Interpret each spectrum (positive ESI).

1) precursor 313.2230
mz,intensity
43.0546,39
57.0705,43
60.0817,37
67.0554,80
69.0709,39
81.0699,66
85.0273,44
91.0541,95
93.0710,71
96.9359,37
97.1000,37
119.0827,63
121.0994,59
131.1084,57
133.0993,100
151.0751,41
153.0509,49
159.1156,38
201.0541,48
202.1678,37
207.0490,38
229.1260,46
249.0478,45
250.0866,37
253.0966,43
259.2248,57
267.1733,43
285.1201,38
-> Small ions: 97.1000 C7H13+, 91.0541 C7H7+, 81.0699 C6H9+, 69.0709 C5H9+, 60.0817 C3H10N+, 57.0705 C4H9+, 43.0546 C3H7+. Possible markers: 91.0541 (benzyl or tropylium).

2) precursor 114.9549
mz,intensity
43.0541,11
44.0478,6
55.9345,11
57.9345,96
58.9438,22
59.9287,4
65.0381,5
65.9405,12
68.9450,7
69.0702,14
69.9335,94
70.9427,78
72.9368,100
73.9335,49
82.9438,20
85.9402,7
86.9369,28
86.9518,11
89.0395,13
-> Reads as inorganic or metal-containing ion. (p = 0.80).

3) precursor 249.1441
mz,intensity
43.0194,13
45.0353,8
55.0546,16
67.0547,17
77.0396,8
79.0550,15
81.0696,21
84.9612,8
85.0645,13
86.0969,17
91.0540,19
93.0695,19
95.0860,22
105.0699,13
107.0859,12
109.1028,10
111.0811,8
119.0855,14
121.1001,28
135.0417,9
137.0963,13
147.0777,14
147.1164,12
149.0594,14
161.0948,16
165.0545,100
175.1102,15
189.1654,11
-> Small ions: 111.0811 C7H11O+, 107.0859 C8H11+, 95.0860 C7H11+, 93.0695 C7H9+, 86.0969 C5H12N+, 81.0696 C6H9+, 79.0550 C6H7+, 77.0396 C6H5+, 67.0547 C5H7+, 55.0546 C4H7+. Possible markers: 86.0969 (leucine or isoleucine immonium).

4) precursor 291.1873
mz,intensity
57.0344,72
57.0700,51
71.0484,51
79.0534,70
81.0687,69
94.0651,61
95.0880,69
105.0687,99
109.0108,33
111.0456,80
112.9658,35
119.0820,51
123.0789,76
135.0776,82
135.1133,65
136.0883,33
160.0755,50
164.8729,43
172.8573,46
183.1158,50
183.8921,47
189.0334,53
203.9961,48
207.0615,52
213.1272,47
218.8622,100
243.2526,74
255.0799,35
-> Small ions: 94.0651 C6H8N+, 57.0700 C4H9+, 57.0344 C3H5O+.

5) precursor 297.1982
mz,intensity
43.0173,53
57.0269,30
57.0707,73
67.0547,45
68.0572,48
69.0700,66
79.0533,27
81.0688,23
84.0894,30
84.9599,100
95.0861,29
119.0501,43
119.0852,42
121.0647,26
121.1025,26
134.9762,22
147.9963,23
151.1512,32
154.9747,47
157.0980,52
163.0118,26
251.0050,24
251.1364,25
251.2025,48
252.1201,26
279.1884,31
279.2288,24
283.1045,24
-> Mass differences fit H2O to 279.1884. Small ions: 119.0852 C9H11+, 95.0861 C7H11+, 69.0700 C5H9+, 67.0547 C5H7+, 57.0707 C4H9+, 43.0173 C2H3O+.

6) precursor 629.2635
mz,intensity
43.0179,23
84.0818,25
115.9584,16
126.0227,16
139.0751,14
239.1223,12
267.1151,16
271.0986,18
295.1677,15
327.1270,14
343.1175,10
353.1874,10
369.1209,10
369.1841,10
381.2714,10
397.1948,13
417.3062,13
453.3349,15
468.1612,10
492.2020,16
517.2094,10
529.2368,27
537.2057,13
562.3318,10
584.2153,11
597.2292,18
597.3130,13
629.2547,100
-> Small ions: 84.0818 C5H10N+, 43.0179 C2H3O+. Possible markers: 84.0818 (lysine or pipecolate immonium).

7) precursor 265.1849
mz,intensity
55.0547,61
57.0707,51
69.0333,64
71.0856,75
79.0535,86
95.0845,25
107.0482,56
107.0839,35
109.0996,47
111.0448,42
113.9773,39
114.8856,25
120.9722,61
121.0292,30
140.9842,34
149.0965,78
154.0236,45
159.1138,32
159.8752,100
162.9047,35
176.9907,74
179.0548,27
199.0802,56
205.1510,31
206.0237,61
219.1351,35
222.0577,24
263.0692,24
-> Small ions: 71.0856 C5H11+, 57.0707 C4H9+, 55.0547 C4H7+.

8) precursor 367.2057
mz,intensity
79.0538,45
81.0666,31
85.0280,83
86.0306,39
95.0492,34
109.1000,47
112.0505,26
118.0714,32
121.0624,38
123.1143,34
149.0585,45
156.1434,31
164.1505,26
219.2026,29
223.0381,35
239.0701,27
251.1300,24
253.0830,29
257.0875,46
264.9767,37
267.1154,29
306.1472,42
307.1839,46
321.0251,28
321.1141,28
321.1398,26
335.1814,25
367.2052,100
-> Mass differences fit C2H4O2 to 307.1839. Small ions: 85.0280 C4H5O2+, 79.0538 C6H7+.

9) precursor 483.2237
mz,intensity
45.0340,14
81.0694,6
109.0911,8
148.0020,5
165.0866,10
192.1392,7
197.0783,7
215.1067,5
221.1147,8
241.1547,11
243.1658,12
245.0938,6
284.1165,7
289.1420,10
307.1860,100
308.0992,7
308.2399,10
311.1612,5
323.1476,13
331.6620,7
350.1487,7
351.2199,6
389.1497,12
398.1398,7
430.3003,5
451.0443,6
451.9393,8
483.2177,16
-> Small ions: 81.0694 C6H9+, 45.0340 C2H5O+.

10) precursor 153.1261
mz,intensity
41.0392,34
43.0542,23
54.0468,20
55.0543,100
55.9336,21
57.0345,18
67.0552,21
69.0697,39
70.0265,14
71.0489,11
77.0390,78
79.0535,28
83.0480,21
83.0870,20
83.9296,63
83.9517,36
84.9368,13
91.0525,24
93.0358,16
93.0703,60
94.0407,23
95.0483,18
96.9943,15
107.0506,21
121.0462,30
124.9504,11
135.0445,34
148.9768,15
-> Small ions: 93.0703 C7H9+, 69.0697 C5H9+, 55.0543 C4H7+, 43.0542 C3H7+, 41.0392 C3H5+.

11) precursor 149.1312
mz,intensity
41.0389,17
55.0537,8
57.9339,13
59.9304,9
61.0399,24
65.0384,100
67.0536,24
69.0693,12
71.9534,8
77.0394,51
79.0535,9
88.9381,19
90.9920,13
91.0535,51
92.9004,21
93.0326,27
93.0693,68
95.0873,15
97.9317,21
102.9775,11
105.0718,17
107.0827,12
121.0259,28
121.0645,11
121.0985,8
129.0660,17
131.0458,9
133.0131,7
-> Mass differences fit C4H8 to 93.0693. Small ions: 93.0693 C7H9+, 69.0693 C5H9+, 65.0384 C5H5+, 55.0537 C4H7+, 41.0389 C3H5+.

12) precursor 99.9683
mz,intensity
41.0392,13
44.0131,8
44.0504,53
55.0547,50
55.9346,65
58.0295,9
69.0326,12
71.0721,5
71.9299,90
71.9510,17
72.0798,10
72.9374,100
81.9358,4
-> No confident match or formula.

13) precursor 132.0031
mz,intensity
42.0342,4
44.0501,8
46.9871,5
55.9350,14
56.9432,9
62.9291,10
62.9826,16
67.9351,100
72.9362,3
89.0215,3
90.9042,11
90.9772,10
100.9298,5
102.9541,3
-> Reads as inorganic or metal-containing ion. (p = 0.80).

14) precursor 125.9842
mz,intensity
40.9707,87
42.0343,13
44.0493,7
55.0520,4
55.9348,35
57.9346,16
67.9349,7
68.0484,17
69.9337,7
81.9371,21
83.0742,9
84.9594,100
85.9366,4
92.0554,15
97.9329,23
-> Reads as inorganic or metal-containing ion. (p = 0.80).

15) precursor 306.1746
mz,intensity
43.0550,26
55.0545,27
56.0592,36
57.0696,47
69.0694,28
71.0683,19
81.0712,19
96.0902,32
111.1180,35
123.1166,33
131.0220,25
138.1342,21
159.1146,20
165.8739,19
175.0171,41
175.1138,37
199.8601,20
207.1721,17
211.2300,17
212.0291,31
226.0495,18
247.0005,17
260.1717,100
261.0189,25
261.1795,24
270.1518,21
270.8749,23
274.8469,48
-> Mass differences fit 2 H2O to 270.1518. Small ions: 123.1166 C9H15+, 69.0694 C5H9+, 57.0696 C4H9+, 55.0545 C4H7+, 43.0550 C3H7+.

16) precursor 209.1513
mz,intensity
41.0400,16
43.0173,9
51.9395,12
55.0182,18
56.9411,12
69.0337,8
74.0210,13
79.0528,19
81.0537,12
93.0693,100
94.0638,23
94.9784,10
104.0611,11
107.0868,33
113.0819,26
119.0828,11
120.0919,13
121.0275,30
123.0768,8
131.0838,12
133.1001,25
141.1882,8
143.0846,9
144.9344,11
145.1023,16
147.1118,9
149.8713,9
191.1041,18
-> Small ions: 93.0693 C7H9+, 43.0173 C2H3O+.

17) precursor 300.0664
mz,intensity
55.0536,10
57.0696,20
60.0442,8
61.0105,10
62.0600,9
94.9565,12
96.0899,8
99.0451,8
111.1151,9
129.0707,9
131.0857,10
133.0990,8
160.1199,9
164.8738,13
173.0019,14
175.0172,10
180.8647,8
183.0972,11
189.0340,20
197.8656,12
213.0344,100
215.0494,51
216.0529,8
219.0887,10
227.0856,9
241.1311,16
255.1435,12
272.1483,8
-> Small ions: 129.0707 C10H9+, 99.0451 C5H7O2+, 62.0600 C2H8NO+, 60.0442 C2H6NO+, 57.0696 C4H9+, 55.0536 C4H7+.

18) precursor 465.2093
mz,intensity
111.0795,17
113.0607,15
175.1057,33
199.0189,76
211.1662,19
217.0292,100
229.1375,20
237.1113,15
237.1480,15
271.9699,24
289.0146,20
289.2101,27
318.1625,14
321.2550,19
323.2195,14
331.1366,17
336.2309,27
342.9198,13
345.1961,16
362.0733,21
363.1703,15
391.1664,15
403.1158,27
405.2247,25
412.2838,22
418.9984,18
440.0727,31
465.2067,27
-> Tentative composition C22H34NaO9+.

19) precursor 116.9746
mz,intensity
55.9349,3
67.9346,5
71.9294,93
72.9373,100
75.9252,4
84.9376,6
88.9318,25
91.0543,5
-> Reads as inorganic or metal-containing ion. (p = 0.80).

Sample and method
Organism: Homo sapiens
MS platform: 6545 Q-TOF LC/MS
Dataset: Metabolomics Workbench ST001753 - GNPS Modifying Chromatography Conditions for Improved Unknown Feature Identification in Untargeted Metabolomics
Tags: GNPS
Accession: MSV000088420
